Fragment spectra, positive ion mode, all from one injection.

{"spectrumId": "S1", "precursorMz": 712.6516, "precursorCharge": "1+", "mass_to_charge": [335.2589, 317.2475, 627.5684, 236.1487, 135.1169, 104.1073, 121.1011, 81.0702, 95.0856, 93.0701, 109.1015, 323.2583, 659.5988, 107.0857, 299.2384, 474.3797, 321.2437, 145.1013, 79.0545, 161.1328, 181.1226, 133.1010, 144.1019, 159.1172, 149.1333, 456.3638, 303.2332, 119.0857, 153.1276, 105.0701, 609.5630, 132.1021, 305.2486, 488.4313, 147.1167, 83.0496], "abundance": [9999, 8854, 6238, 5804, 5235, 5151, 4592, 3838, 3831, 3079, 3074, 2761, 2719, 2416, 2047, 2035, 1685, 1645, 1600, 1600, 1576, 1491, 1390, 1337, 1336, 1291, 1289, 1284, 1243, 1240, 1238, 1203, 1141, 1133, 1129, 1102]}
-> By mass alone: 161.1328 C12H17+, 159.1172 C12H15+, 153.1276 C10H17O+, 149.1333 C11H17+, 147.1167 C11H15+, 145.1013 C11H13+, 135.1169 C10H15+, 133.1010 C10H13+, 132.1021 C6H14NO2+, 121.1011 C9H13+, 119.0857 C9H11+, 109.1015 C8H13+, 107.0857 C8H11+, 105.0701 C8H9+, 104.1073 C5H14NO+, 95.0856 C7H11+, 93.0701 C7H9+, 83.0496 C5H7O+, 81.0702 C6H9+, 79.0545 C6H7+. Possible markers: 104.1073 (choline). No formula scored well. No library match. Observed at 706 s.

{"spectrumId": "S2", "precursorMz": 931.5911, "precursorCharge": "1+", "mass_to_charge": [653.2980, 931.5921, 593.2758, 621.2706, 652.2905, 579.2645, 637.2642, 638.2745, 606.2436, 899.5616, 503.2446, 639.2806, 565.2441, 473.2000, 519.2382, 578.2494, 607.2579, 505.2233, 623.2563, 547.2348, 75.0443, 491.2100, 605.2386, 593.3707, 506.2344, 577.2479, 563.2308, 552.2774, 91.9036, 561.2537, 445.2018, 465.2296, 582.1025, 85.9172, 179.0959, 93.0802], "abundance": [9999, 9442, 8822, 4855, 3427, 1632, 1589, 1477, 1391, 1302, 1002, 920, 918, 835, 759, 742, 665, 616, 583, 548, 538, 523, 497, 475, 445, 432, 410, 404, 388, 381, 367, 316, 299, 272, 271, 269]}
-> Precursor loses CH4O to 899.5616. By mass alone: 75.0443 C3H7O2+. No formula scored well. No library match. Observed at 708 s.

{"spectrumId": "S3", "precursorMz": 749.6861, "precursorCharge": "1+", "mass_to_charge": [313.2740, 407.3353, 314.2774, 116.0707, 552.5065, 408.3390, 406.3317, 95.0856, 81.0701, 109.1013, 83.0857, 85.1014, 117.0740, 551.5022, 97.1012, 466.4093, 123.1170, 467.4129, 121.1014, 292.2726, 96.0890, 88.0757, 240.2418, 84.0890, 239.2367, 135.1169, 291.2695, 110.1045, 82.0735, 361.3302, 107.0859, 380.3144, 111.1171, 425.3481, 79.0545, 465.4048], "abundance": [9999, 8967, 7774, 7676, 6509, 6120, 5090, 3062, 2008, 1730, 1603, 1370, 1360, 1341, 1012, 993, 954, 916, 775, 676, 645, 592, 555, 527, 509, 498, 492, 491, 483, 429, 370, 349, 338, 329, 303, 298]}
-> By mass alone: 123.1170 C9H15+, 121.1014 C9H13+, 116.0707 C5H10NO2+, 109.1013 C8H13+, 97.1012 C7H13+, 95.0856 C7H11+, 88.0757 C4H10NO+, 85.1014 C6H13+, 83.0857 C6H11+, 81.0701 C6H9+. No formula scored well. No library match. Observed at 711 s.

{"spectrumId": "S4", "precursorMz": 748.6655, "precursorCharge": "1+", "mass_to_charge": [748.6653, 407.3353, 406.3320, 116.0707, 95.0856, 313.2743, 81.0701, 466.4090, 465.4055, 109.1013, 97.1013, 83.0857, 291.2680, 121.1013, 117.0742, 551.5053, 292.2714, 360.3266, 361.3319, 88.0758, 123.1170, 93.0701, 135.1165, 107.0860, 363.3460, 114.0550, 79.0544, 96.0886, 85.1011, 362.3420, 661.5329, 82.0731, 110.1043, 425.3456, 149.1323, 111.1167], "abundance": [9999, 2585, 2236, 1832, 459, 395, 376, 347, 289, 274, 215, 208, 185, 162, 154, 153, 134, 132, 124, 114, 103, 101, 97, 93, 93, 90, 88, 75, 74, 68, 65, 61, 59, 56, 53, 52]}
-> Ranked ion formulas (unconfirmed): C43H90NO8+ (score 0.57, explains 82%). Assuming C43H90NO8+: assigned ions: 407.3353 C22H47O6+, 406.3320 C25H44NO3+, 361.3319 C21H45O4+, 360.3266 C24H42NO+, 313.2743 C19H37O3+, 291.2680 C20H35O+, 121.1013 C9H13+, 116.0707 C5H10NO2+, 109.1013 C8H13+, 97.1013 C7H13+, 95.0856 C7H11+, 88.0758 C4H10NO+, 83.0857 C6H11+, 81.0701 C6H9+. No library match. Observed at 716 s.

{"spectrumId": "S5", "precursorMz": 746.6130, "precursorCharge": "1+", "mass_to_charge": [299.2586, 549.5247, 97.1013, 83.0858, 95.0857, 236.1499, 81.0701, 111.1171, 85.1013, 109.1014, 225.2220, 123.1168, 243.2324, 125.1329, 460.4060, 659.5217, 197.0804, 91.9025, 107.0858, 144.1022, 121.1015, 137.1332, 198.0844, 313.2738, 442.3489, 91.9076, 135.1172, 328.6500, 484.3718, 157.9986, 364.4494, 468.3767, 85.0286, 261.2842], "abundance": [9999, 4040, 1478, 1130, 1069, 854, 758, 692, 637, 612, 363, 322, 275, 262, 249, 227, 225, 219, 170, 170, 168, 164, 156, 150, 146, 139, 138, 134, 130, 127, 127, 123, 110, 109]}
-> Ranked ion formulas (unconfirmed): C42H84NO9+ (score 0.63, explains 92%). Top candidate: [M+H]+ of C42H83NO9. Assuming C42H84NO9+: assigned ions: 549.5247 C36H69O3+, 299.2586 C18H35O3+, 236.1499 C10H22NO5+, 111.1171 C8H15+, 109.1014 C8H13+, 97.1013 C7H13+, 95.0857 C7H11+, 85.1013 C6H13+, 83.0858 C6H11+, 81.0701 C6H9+. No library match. Observed at 721 s.

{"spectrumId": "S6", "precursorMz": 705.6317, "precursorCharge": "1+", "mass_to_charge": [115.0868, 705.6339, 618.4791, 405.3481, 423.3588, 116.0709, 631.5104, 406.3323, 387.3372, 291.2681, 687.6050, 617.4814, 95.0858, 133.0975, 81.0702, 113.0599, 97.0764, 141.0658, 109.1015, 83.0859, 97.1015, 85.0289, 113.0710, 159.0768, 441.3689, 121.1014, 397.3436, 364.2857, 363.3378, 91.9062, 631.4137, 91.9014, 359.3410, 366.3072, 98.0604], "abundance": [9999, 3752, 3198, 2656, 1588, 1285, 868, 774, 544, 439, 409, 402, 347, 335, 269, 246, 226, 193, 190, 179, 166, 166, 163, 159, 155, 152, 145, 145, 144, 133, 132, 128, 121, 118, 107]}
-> By mass alone: 116.0709 C5H10NO2+, 115.0868 C5H11N2O+. No formula scored well. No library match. Observed at 724 s.

{"spectrumId": "S7", "precursorMz": 696.6524, "precursorCharge": "1+", "mass_to_charge": [629.5872, 95.0856, 135.1169, 81.0701, 611.5764, 109.1013, 593.5660, 121.1013, 93.0700, 107.0856, 97.1013, 307.2634, 83.0857, 153.1276, 85.1014, 181.1225, 145.1013, 123.1169, 119.0857, 79.0545, 133.1012, 105.0699, 111.1169, 131.0856, 625.5934, 159.1170, 83.0493, 161.1326, 147.1172, 137.1325, 91.0543, 163.1117, 236.1495, 149.1328, 111.0805, 97.0649], "abundance": [9999, 3606, 3144, 2600, 2556, 2140, 2095, 1882, 1864, 1686, 1629, 1369, 1351, 1285, 1156, 1133, 1094, 1058, 928, 926, 812, 799, 773, 687, 637, 608, 595, 543, 536, 517, 493, 450, 440, 429, 413, 406], "assignment": ["C42H77O3+ (CH9NO2 lost)", "C7H11+", "C10H15+", "C6H9+", "C42H75O2+ (CH11NO3 lost)", "C8H13+", "C42H73O+ (CH13NO4 lost)", "C9H13+", "C7H9+", "C8H11+", "C7H13+", "C20H35O2+", "C6H11+", "C10H17O+", "C6H13+", "C11H17O2+", "C11H13+", "C9H15+", "C9H11+", "C6H7+", "C10H13+", "C8H9+", "C8H15+", "C10H11+", "C43H77O2+ (H9NO3 lost)", "C12H15+", "C5H7O+", "C12H17+", "C11H15+", "C10H17+", "C7H7+", "C11H15O+", "C10H22NO5+", "C11H17+", "C7H11O+", "C6H9O+"]}
-> Likely formula C43H82O5 ([M+NH4]+, ion C43H86NO5+). Confidence 0.77. Observed at 726 s.

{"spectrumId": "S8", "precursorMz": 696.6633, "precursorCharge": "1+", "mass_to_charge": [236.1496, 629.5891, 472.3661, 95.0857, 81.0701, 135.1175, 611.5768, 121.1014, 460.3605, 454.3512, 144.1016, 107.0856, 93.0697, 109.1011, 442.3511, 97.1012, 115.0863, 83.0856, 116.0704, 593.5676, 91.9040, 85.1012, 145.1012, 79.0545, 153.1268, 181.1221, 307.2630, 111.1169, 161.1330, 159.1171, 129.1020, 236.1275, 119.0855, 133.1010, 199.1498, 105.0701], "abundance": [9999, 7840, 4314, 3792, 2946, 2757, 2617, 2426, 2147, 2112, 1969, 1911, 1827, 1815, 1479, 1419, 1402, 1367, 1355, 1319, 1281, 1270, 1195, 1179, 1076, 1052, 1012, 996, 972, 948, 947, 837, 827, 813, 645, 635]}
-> By mass alone: 161.1330 C12H17+, 159.1171 C12H15+, 145.1012 C11H13+, 135.1175 C10H15+, 133.1010 C10H13+, 121.1014 C9H13+, 119.0855 C9H11+, 116.0704 C5H10NO2+, 115.0863 C5H11N2O+, 111.1169 C8H15+, 109.1011 C8H13+, 107.0856 C8H11+, 105.0701 C8H9+, 97.1012 C7H13+, 95.0857 C7H11+, 93.0697 C7H9+, 85.1012 C6H13+, 83.0856 C6H11+, 81.0701 C6H9+, 79.0545 C6H7+. No formula scored well. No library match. Observed at 729 s.

{"spectrumId": "S9", "precursorMz": 670.5999, "precursorCharge": "1+", "mass_to_charge": [126.0551, 174.0764, 156.0657, 114.0551, 84.0446, 236.1495, 97.0287, 460.3633, 446.3459, 144.1016, 96.0444, 428.3370, 442.3560, 115.0866, 86.0604, 162.1123, 138.0560, 118.0504], "abundance": [9999, 8139, 4917, 2697, 2680, 1086, 750, 290, 242, 233, 211, 206, 205, 153, 134, 107, 106, 101], "assignment": ["C6H8NO2+", "C7H12NO4+", "C7H10NO3+", "C5H8NO2+", "C4H6NO+", "C10H22NO5+", "C5H5O2+", "", "", "", "", "", "", "", "", "", "", ""]}
-> Tentative composition C40H80NO6+. This scan alone may not settle the call. Confidence 0.87. Observed at 730 s.

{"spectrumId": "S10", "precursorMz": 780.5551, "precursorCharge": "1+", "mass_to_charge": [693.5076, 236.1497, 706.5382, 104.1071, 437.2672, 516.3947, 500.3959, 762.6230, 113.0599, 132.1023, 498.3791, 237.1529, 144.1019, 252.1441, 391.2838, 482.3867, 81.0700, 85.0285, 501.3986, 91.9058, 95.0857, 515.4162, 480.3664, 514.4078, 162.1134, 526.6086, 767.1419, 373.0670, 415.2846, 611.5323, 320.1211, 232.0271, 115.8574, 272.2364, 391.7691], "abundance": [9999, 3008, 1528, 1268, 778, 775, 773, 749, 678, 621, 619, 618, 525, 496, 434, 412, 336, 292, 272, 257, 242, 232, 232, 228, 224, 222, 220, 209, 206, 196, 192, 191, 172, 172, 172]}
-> By mass alone: 132.1023 C6H14NO2+, 113.0599 C6H9O2+, 104.1071 C5H14NO+. No formula scored well. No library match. Observed at 732 s.

{"spectrumId": "S11", "precursorMz": 859.5718, "precursorCharge": "1+", "mass_to_charge": [581.2762, 859.5726, 580.2684, 507.2390, 435.2186, 508.2484, 521.2527, 463.2508, 480.2544, 493.2227, 407.2214, 91.9057, 479.2469, 723.5573, 553.2792, 549.2513, 831.5840, 565.2390, 403.9320, 821.7698, 563.2582, 447.2191, 197.0808, 259.0115], "abundance": [9999, 6347, 4189, 1540, 1041, 863, 626, 353, 348, 318, 286, 262, 258, 234, 221, 209, 209, 202, 182, 168, 159, 149, 143, 139], "assignment": ["C34H37N4O5+", "C54H75N4O5+ precursor", "C34H36N4O5+•", "C31H31N4O3+", "", "C33H34NO4+", "C32H33N4O3+", "", "", "", "", "", "", "", "", "", "", "", "", "", "", "", "", ""]}
-> Tentative composition C54H75N4O5+. Confidence 0.53. Observed at 739 s.

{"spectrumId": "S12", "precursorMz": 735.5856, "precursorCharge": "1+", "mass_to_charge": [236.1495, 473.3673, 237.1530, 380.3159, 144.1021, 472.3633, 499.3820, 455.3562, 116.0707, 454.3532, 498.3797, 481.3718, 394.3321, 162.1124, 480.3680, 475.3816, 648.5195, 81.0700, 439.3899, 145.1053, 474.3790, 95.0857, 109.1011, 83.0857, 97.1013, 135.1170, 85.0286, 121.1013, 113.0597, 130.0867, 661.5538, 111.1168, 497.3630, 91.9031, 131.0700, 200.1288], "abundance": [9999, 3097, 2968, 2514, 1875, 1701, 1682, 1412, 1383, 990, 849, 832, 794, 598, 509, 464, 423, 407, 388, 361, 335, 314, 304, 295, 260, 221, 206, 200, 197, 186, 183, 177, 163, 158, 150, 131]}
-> By mass alone: 144.1021 C7H14NO2+, 116.0707 C5H10NO2+. No formula scored well. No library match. Observed at 741 s.

{"spectrumId": "S13", "precursorMz": 667.5993, "precursorCharge": "1+", "mass_to_charge": [667.5984, 116.0707, 324.2535, 352.2847, 115.0868, 366.2993, 129.1023, 338.2679, 83.0856, 383.3280, 84.0810, 312.2992, 311.2957, 95.0856, 97.1013, 209.1904, 351.3020, 81.0701, 130.1057, 411.3588, 109.1014, 121.1012, 135.1171, 380.3163, 237.2222, 88.0754, 352.3246, 385.3316, 114.0553, 91.9064, 369.3113, 278.2480, 280.2645, 226.2158, 97.0651, 406.7346], "abundance": [9999, 2095, 1991, 1546, 770, 690, 603, 452, 335, 294, 285, 252, 230, 229, 201, 201, 197, 193, 188, 184, 160, 157, 148, 143, 132, 124, 121, 117, 107, 103, 100, 98, 91, 88, 87, 84], "assignment": ["C40H79N2O5+ precursor", "C5H10NO2+", "C19H34NO3+", "C21H38NO3+", "C5H11N2O+", "C22H40NO3+", "C6H13N2O+", "C20H36NO3+", "C6H11+", "C22H43N2O3+", "C5H10N+", "", "C20H39O2+", "C7H11+", "C7H13+", "C14H25O+", "C21H39N2O2+", "C6H9+", "", "C24H47N2O3+", "C8H13+", "C9H13+", "C10H15+", "C23H42NO3+", "C16H29O+", "C4H10NO+", "", "C23H45O4+", "C5H8NO2+", "", "C21H41N2O3+", "C18H32NO+", "C18H34NO+", "C14H28NO+", "C6H9O+", ""]}
-> Tentative composition C40H79N2O5+. Confidence 0.56. Observed at 743 s.

{"spectrumId": "S14", "precursorMz": 647.5740, "precursorCharge": "1+", "mass_to_charge": [129.1023, 365.3167, 383.3270, 347.3059, 84.0810, 155.0816, 647.5690, 112.0758, 115.0869, 111.0918, 323.3059, 137.0683, 237.2216, 113.0837, 95.0858, 83.0858, 127.0867, 81.0701, 97.1012], "abundance": [9999, 3730, 1691, 1479, 1152, 773, 532, 492, 358, 232, 226, 198, 182, 145, 133, 120, 117, 110, 109], "assignment": ["C6H13N2O+", "C22H41N2O2+", "C22H43N2O3+", "C22H39N2O+", "C5H10N+", "C7H11N2O2+", "C40H75N2O4+ precursor", "C6H10NO+", "", "", "", "", "", "", "", "", "", "", ""]}
-> Tentative composition C40H75N2O4+. Another ion of the same compound would help confirm this. Confidence 0.89. Observed at 764 s.

{"spectrumId": "S15", "precursorMz": 829.5612, "precursorCharge": "1+", "mass_to_charge": [829.5590, 551.2651, 533.2549, 550.2567, 477.2283, 463.2103, 603.5301, 461.2339, 91.9032, 533.1772, 521.2560, 523.2709, 209.2221, 460.2211, 242.2274, 263.0227, 151.9258, 97.0189, 118.0242], "abundance": [9999, 8017, 5497, 2856, 695, 630, 604, 442, 361, 360, 266, 251, 217, 211, 209, 199, 168, 164, 159], "assignment": ["C53H73N4O4+ precursor", "C33H35N4O4+", "C33H33N4O3+", "C33H34N4O4+•", "C30H29N4O2+", "", "", "C30H29N4O+", "", "", "", "", "", "", "", "", "", "", ""]}
-> Tentative composition C53H73N4O4+. Another ion of the same compound would help confirm this. Confidence 0.52. Observed at 768 s.

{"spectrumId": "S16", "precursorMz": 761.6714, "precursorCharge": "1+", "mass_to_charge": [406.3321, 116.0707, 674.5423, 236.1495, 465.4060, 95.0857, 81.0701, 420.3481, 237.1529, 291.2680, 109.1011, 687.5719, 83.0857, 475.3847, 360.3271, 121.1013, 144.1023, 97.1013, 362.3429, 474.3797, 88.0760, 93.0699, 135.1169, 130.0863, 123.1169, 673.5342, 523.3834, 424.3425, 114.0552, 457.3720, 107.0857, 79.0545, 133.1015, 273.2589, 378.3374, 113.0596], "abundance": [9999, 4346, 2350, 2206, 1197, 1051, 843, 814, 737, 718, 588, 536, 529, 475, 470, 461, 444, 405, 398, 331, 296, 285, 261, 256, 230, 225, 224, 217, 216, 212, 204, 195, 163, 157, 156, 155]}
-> By mass alone: 116.0707 C5H10NO2+, 109.1011 C8H13+, 95.0857 C7H11+, 83.0857 C6H11+, 81.0701 C6H9+. No formula scored well. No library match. Observed at 774 s.

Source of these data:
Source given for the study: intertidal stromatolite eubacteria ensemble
Acquired on: Q Exactive
Preparation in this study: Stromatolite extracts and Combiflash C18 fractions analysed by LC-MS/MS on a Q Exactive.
Flag: 7
Material: stromatolite
Setting: intertidal pool
Dataset: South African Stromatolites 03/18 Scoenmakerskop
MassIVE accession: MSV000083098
